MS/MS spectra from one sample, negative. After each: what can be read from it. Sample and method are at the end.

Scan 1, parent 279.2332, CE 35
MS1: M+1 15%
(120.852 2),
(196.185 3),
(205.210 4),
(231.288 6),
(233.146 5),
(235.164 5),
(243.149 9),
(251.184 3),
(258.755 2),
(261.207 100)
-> Best ion formula, uncertain: C18H31O2-. This scan alone may not settle the call. Some main peaks are unassigned, so the spectrum may be mixed. It comes off at 99.2 min.

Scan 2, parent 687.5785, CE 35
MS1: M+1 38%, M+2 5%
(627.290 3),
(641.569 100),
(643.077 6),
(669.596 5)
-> Reads as inorganic or metal-containing ion. This scan alone may not settle the call. It comes off at 105.0 min.

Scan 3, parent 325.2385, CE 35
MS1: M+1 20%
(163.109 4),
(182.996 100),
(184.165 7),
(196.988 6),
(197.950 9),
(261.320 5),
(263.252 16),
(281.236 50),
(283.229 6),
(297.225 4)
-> Best ion formula, uncertain: C19H33O4-. Some main peaks are unassigned, so the spectrum may be mixed. It comes off at 103.0 min.

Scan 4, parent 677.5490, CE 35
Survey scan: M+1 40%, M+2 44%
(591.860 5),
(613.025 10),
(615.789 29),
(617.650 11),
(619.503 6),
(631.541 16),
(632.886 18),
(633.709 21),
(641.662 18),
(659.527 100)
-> Reads as inorganic or metal-containing ion. It comes off at 103.8 min.

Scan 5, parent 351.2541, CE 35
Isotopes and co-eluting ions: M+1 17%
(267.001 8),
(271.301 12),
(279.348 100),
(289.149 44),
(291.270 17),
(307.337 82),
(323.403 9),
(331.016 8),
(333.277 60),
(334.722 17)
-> Best ion formula, uncertain: C21H35O4-. This scan alone may not settle the call. Some main peaks are unassigned, so the spectrum may be mixed. It comes off at 103.4 min.

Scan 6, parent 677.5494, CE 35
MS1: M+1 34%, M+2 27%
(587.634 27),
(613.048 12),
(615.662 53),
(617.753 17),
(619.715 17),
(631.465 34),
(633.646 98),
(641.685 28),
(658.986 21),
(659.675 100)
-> Reads as inorganic or metal-containing ion. It comes off at 101.0 min.

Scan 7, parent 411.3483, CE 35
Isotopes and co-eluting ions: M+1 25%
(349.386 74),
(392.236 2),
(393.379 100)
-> Best ion formula, uncertain: C25H47O4-. This scan alone may not settle the call. Some main peaks are unassigned, so the spectrum may be mixed. It comes off at 103.1 min.

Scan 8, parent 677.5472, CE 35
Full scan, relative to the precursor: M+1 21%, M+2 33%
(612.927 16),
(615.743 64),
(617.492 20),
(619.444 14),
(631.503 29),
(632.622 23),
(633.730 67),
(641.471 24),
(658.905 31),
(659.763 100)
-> Reads as inorganic or metal-containing ion. It comes off at 101.8 min.

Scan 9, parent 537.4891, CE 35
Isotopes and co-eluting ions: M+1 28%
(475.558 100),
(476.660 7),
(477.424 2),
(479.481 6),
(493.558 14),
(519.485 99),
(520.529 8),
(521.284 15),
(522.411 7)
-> Best ion formula, uncertain: C34H65O4-. Some main peaks are unassigned, so the spectrum may be mixed. It comes off at 102.9 min.

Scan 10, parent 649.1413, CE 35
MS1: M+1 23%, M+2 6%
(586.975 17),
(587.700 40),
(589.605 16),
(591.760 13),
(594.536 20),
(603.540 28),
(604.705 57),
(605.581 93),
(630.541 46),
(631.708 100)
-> Reads as inorganic or metal-containing ion. It comes off at 101.4 min.

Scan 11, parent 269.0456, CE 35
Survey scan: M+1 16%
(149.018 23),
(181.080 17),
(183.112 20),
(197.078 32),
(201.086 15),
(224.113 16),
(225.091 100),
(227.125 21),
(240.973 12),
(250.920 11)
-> Best ion formula, uncertain: C15H9O5-. Some main peaks are unassigned, so the spectrum may be mixed. It comes off at 105.3 min.

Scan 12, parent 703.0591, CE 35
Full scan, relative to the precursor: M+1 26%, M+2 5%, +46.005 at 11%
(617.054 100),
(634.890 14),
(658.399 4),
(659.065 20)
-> Ranked ion formulas (unconfirmed): C19H22F3N2O23-, score 0.99. If right, neutral C19H23F3N2O23, [M-H]-. It comes off at 105.1 min.

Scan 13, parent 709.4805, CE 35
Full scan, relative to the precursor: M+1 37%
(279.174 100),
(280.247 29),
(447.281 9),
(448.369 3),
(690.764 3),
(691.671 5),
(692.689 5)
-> C40H70O8P-; most likely C40H71O8P as [M-H]-. No structure assigned. This scan alone may not settle the call. It comes off at 98.6 min.
Ranked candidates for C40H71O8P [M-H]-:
CCCCCC=CCC=CCCCCCCCC(=O)OCC(COP(=O)(O)OC)OC(=O)CCCCCCCC=CCC=CCCCCC 0.06
CCCCC=CCC=CCCCCCCCC(=O)OCC(COP(=O)(O)OCC)OC(=O)CCCCCCCC=CCC=CCCCCC 0.03
none of these 0.91

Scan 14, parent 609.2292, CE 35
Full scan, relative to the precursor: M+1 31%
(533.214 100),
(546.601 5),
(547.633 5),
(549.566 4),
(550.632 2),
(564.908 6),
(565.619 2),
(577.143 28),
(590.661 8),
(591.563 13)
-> Ranked ion formulas (unconfirmed): C28H37N2O13-, score 0.11. It comes off at 102.7 min.

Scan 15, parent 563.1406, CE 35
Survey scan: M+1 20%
(269.067 100) C12H13O7-,
(311.105 2),
(431.170 18) C23H27O8-,
(443.131 3),
(519.536 3),
(544.275 2),
(545.329 4)
-> Best ion formula, uncertain: C26H27O14-. This scan alone may not settle the call. It comes off at 99.8 min.
Ranked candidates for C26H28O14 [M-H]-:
Schaftoside, O=c1cc(-c2ccc(O)cc2)oc2c(C3OCC(O)C(O)C3O)c(O)c(C3OC(CO)C(O)C(O)C3O)c(O)c12 0.11
Isoschaftoside, O=c1cc(-c2ccc(O)cc2)oc2c(C3OC(CO)C(O)C(O)C3O)c(O)c(C3OCC(O)C(O)C3O)c(O)c12 0.03
none of these 0.86

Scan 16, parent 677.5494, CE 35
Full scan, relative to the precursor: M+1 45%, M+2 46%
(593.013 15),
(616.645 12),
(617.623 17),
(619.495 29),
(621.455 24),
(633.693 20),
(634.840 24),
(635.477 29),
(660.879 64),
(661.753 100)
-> Reads as inorganic or metal-containing ion. It comes off at 103.3 min.

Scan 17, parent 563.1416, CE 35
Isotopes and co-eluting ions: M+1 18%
(269.066 100) C12H13O7-,
(311.191 3),
(431.258 21),
(443.160 3),
(501.301 3),
(502.807 2),
(519.446 7),
(544.672 4),
(545.608 5)
-> Best ion formula, uncertain: C26H27O14-. This scan alone may not settle the call. It comes off at 101.2 min.
Ranked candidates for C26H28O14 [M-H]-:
Apiin, O=c1cc(-c2ccc(O)cc2)oc2cc(OC3OC(CO)C(O)C(O)C3OC3OCC(O)(CO)C3O)cc(O)c12 0.11
none of these 0.89

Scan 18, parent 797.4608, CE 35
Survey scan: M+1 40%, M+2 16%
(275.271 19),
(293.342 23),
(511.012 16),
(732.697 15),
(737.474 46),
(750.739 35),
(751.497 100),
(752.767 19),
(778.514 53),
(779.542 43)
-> Best ion formula, uncertain: C42H70O12P-. Some main peaks are unassigned, so the spectrum may be mixed. It comes off at 101.6 min.

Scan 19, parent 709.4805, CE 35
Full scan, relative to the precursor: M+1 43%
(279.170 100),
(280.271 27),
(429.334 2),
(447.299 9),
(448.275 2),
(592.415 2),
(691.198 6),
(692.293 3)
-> Best ion formula, uncertain: C40H70O8P-. This scan alone may not settle the call. Some main peaks are unassigned, so the spectrum may be mixed. It comes off at 98.0 min.

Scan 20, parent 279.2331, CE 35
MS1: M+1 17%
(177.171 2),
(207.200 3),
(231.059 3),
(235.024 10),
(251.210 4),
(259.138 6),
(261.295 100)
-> Composition C18H31O2-; not identified further. This scan alone may not settle the call. Some main peaks are unassigned, so the spectrum may be mixed. It comes off at 99.8 min.

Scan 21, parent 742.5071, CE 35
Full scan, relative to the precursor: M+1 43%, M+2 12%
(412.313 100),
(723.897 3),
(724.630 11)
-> Ranked ion formulas (unconfirmed): C47H68NO6-, score 0.09. It comes off at 102.6 min.

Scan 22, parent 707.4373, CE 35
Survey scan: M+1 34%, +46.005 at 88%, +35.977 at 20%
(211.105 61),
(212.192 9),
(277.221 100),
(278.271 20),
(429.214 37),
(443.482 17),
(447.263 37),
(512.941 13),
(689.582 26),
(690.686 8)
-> Best ion formula, uncertain: C39H63O11-. This ion alone may not settle the call. Some main peaks are unassigned, so the spectrum may be mixed. It comes off at 100.5 min.

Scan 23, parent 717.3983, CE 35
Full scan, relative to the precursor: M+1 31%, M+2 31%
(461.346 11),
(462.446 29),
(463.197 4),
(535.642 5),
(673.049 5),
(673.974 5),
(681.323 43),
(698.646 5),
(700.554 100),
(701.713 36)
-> Best ion formula, uncertain: C37H62ClO11-. This ion alone may not settle the call. Some main peaks are unassigned, so the spectrum may be mixed. It comes off at 99.5 min.

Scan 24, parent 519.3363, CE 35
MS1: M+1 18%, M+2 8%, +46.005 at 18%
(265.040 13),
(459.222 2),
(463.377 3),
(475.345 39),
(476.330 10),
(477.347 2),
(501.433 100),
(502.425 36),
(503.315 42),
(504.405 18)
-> Losses from the precursor: HNCO to 476.330, CO2 to 475.345. It comes off at 103.2 min.

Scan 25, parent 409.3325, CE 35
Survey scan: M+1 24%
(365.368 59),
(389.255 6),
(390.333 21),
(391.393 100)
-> Best ion formula, uncertain: C25H45O4-. This scan alone may not settle the call. Some main peaks are unassigned, so the spectrum may be mixed. It comes off at 101.7 min.

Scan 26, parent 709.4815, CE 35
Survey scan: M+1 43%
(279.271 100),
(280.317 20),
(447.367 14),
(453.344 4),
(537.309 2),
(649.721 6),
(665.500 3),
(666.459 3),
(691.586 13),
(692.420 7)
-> Best ion formula, uncertain: C40H70O8P-. This scan alone may not settle the call. It comes off at 104.8 min.

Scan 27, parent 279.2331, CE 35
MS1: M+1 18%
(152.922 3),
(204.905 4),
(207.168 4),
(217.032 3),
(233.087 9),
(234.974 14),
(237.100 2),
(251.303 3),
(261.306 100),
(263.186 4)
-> Composition C18H31O2-; not identified further. This scan alone may not settle the call. Some main peaks are unassigned, so the spectrum may be mixed. It comes off at 98.5 min.

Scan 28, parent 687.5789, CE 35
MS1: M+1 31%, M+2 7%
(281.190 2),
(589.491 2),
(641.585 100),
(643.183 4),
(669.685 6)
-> Reads as inorganic or metal-containing ion. It comes off at 102.6 min.

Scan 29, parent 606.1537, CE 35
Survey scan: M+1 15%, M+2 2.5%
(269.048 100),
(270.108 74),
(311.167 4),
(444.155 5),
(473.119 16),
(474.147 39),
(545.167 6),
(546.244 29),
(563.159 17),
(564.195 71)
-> Best ion formula, uncertain: C28H29O15-. What was isolated is the M+1 isotope of that ion. It comes off at 105.1 min.

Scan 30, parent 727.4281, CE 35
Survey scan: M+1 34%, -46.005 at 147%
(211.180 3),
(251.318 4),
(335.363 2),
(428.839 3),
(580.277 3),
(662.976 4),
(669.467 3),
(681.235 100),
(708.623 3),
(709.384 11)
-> Best ion formula, uncertain: C38H63O13-. This ion alone may not settle the call. Some main peaks are unassigned, so the spectrum may be mixed. It comes off at 99.8 min.

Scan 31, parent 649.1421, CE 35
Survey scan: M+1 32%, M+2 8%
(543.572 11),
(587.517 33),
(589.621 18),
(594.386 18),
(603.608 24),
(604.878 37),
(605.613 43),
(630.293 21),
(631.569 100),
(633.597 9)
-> Reads as inorganic or metal-containing ion. It comes off at 100.6 min.

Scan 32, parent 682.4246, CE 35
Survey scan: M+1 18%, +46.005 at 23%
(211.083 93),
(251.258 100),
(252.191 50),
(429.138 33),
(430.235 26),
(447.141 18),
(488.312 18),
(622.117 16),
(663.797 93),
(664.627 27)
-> Best ion formula, uncertain: C37H61O11-. What was isolated is the M+1 isotope of that ion. It comes off at 99.1 min.

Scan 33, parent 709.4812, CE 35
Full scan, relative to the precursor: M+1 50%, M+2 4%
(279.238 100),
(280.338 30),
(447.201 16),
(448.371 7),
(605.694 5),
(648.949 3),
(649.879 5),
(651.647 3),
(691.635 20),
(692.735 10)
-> Best ion formula, uncertain: C40H70O8P-. Some main peaks are unassigned, so the spectrum may be mixed. It comes off at 103.5 min.

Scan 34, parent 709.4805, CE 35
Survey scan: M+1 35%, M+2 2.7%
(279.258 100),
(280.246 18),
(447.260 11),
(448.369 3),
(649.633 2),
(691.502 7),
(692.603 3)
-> Composition C40H70O8P-; not identified further. This scan alone may not settle the call. Some main peaks are unassigned, so the spectrum may be mixed. It comes off at 101.1 min.

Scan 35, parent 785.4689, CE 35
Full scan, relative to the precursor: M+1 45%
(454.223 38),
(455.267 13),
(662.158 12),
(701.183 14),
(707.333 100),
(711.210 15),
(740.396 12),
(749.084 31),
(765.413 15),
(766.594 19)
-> Best ion formula, uncertain: C41H69O14-. Some main peaks are unassigned, so the spectrum may be mixed. It comes off at 100.3 min.

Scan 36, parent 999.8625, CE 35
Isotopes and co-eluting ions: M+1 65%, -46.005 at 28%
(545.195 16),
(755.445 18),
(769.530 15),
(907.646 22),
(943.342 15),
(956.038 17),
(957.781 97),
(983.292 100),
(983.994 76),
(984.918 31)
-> Best ion formula, uncertain: C63H115O8-. This scan alone may not settle the call. Some main peaks are unassigned, so the spectrum may be mixed. It comes off at 101.9 min.

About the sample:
Listed for the study as a whole: Petroselinum crispum, blank sample
Mass spectrometer: LTQ-FT (Thermo Fisher Scientific)
Run details: tissue: shoot; cultivar: Paramount; treatment: greenhouse grown, 15N labeled; organism: Petroselinum crispum
Title: LC-MS analysis of parsley
